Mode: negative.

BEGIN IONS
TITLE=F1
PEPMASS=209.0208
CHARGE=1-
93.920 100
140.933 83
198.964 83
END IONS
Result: Ion formula probably C7H10ClO5-. Another ion of the same compound would help confirm this. Much of the strong signal is not assigned to this ion. Eluted at 156 s. Energy setting: 30.

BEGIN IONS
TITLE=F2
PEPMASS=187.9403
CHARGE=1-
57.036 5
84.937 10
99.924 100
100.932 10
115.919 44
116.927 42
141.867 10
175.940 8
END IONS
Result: Likely inorganic or metal-containing ion. Eluted at 153 s. Energy setting: 30.

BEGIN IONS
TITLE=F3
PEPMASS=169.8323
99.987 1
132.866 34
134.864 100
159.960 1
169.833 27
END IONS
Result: Likely inorganic or metal-containing ion. This scan alone may not settle the call. Eluted at 158 s. Energy setting: 30.

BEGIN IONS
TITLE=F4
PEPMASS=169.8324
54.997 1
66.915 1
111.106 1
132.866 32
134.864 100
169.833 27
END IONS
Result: Likely inorganic or metal-containing ion. This scan alone may not settle the call. Eluted at 155 s. Energy setting: 30.

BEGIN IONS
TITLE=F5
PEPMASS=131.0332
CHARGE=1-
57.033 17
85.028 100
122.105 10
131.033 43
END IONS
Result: Ion formula probably C5H7O4-. This scan alone may not settle the call. Eluted at 152 s. Energy setting: 30.
Fragment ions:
m/z 131.033 C5H7O4- precursor
m/z 85.028 C4H5O2-
m/z 57.033 C3H5O-

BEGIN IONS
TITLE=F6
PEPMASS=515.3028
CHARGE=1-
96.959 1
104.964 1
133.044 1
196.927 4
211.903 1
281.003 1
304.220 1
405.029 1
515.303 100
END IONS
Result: Ion formula C27H47O7S-; adduct and structure open. This scan alone may not settle the call. Eluted at 161 s. Energy setting: 30.

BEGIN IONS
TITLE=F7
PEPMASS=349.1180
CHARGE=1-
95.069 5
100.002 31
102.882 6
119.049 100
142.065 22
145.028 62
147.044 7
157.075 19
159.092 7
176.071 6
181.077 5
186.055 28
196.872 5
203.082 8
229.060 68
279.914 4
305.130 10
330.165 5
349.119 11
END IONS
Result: [M-H]- of C20H18N2O4, probably O=C(C=Cc1ccc(O)cc1)NC(Cc1c[nH]c2ccccc12)C(=O)O. Class: Carboxylic acids and derivatives. Eluted at 158 s. Energy setting: 30.
Fragment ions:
m/z 349.119 C20H17N2O4- precursor
m/z 229.060 C12H9N2O3- (piece *C(=O)NC(Cc1c[nH]c2ccccc12)C(=O)O)
m/z 203.082 C11H11N2O2- (piece *NC(Cc1c[nH]c2ccccc12)C(=O)O)
m/z 186.055 C11H8NO2- (piece *C(Cc1c[nH]c2ccccc12)C(=O)O)
m/z 176.071 C10H10NO2-
m/z 159.092 C10H11N2-
m/z 157.075 C10H9N2-
m/z 147.044 C9H7O2- (piece *C(=O)C=Cc1ccc(O)cc1)
m/z 145.028 C9H5O2- (piece *C(=O)C=Cc1ccc(O)cc1)
m/z 142.065 C10H8N-
m/z 119.049 C8H7O- (piece *C=Cc1ccc(O)cc1)
m/z 100.002 C3H2NO3-
Structure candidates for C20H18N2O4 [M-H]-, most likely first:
O=C(C=Cc1ccc(O)cc1)NC(Cc1c[nH]c2ccccc12)C(=O)O 0.75
something else 0.25

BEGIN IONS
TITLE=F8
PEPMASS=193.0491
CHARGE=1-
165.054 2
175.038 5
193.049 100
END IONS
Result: Ion C10H9O4-, likely [M-H]- of C10H10O4; structure open. This scan alone may not settle the call. Eluted at 156 s. Energy setting: 30.
Fragment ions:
m/z 193.049 C10H9O4- precursor
m/z 175.038 C10H7O3-
m/z 165.054 C9H9O3-

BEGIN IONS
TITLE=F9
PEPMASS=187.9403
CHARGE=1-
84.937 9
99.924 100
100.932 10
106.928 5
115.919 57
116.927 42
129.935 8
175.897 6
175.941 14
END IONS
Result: Likely inorganic or metal-containing ion. Eluted at 157 s. Energy setting: 30.

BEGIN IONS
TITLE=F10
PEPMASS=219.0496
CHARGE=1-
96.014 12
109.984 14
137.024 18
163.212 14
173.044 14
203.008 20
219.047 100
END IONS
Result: Ion formula probably C8H11O7-. Eluted at 162 s. Energy setting: 30.

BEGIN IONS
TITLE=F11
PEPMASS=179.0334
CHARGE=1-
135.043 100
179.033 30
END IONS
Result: Ion C9H7O4-, likely [M-H]- of C9H8O4; structure open. This scan alone may not settle the call. Eluted at 156 s. Energy setting: 30.
Fragment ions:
m/z 179.033 C9H7O4- precursor
m/z 135.043 C8H7O2-
Structure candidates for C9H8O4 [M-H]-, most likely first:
Caffeic acid, O=C(O)C=Cc1ccc(O)c(O)c1 0.15
something else 0.85

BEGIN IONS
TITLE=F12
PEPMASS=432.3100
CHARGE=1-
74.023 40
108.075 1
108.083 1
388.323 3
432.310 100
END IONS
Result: [M-H]- of C26H43NO4, probably Glycolithocholic acid, CC(CCC(=O)NCC(=O)O)C1CCC2C3CCC4CC(O)CCC4(C)C3CCC12C. Class: Steroids and steroid derivatives. Eluted at 154 s. Energy setting: 30.
Fragment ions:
m/z 432.310 C26H42NO4- precursor
m/z 74.023 C2H4NO2- glycinate
Structure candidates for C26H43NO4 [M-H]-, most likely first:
Glycolithocholic acid, CC(CCC(=O)NCC(=O)O)C1CCC2C3CCC4CC(O)CCC4(C)C3CCC12C 0.74
something else 0.26

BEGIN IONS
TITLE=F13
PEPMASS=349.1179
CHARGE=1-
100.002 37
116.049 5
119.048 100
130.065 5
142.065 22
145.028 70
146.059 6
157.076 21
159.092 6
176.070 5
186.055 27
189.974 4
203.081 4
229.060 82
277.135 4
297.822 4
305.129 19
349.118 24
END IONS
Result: [M-H]- of C20H18N2O4, probably O=C(C=Cc1ccc(O)cc1)NC(Cc1c[nH]c2ccccc12)C(=O)O. Class: Carboxylic acids and derivatives. Eluted at 162 s. Energy setting: 30.
Fragment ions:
m/z 349.118 C20H17N2O4- precursor
m/z 229.060 C12H9N2O3- (piece *C(=O)NC(Cc1c[nH]c2ccccc12)C(=O)O)
m/z 186.055 C11H8NO2- (piece *C(Cc1c[nH]c2ccccc12)C(=O)O)
m/z 176.070 C10H10NO2-
m/z 159.092 C10H11N2-
m/z 157.076 C10H9N2-
m/z 146.059 C9H8NO-
m/z 145.028 C9H5O2- (piece *C(=O)C=Cc1ccc(O)cc1)
m/z 142.065 C10H8N-
m/z 130.065 C9H8N- (piece *Cc1c[nH]c2ccccc12)
m/z 119.048 C8H7O- (piece *C=Cc1ccc(O)cc1)
m/z 116.049 C8H6N- (piece *c1c[nH]c2ccccc12)
m/z 100.002 C3H2NO3-
Structure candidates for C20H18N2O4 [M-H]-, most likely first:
O=C(C=Cc1ccc(O)cc1)NC(Cc1c[nH]c2ccccc12)C(=O)O 0.75
something else 0.25

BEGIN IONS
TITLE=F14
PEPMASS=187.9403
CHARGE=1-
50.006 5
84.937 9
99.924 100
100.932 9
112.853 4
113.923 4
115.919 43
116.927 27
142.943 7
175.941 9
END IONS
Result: Likely inorganic or metal-containing ion. Eluted at 160 s. Energy setting: 30.

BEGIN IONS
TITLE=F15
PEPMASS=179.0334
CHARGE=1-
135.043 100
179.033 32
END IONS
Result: Ion C9H7O4-, likely [M-H]- of C9H8O4; structure open. This scan alone may not settle the call. Eluted at 159 s. Energy setting: 30.
Fragment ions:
m/z 179.033 C9H7O4- precursor
m/z 135.043 C8H7O2-
Structure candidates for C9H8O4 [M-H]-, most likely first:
Caffeic acid, O=C(O)C=Cc1ccc(O)c(O)c1 0.31
COC(=O)c1ccc(C(=O)O)cc1 0.06
2,3-Dihydroxycinnamic acid, O=C(O)C=Cc1cccc(O)c1O 0.06
something else 0.57

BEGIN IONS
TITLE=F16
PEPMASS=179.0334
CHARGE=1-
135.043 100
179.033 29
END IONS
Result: Ion C9H7O4-, likely [M-H]- of C9H8O4; structure open. This scan alone may not settle the call. Eluted at 149 s. Energy setting: 30.
Fragment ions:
m/z 179.033 C9H7O4- precursor
m/z 135.043 C8H7O2-
Structure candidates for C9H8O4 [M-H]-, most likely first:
Caffeic acid, O=C(O)C=Cc1ccc(O)c(O)c1 0.31
Umbellic acid, O=C(O)C=Cc1ccc(O)cc1O 0.05
2,5-Dihydroxycinnamic acid, O=C(O)C=Cc1cc(O)ccc1O 0.03
2,3-Dihydroxycinnamic acid, O=C(O)C=Cc1cccc(O)c1O 0.03
something else 0.58

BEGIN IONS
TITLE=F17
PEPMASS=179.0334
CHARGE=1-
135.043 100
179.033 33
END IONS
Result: Ion C9H7O4-, likely [M-H]- of C9H8O4; structure open. This scan alone may not settle the call. Eluted at 153 s. Energy setting: 30.
Fragment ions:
m/z 179.033 C9H7O4- precursor
m/z 135.043 C8H7O2-
Structure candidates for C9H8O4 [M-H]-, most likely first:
Caffeic acid, O=C(O)C=Cc1ccc(O)c(O)c1 0.28
COC(=O)c1ccc(C(=O)O)cc1 0.03
something else 0.69

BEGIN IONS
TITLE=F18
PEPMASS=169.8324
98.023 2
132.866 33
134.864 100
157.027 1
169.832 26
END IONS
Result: Likely inorganic or metal-containing ion. This scan alone may not settle the call. Eluted at 162 s. Energy setting: 30.

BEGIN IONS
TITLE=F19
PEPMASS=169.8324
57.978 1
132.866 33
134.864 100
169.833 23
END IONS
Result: Likely inorganic or metal-containing ion. This scan alone may not settle the call. Eluted at 149 s. Energy setting: 30.

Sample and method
MS platform: Thermo Q Exactive Plus Orbitrap
Sample metadata: method: HILIC, negative mode; run type: pooled QC; material: Jejunum
Project: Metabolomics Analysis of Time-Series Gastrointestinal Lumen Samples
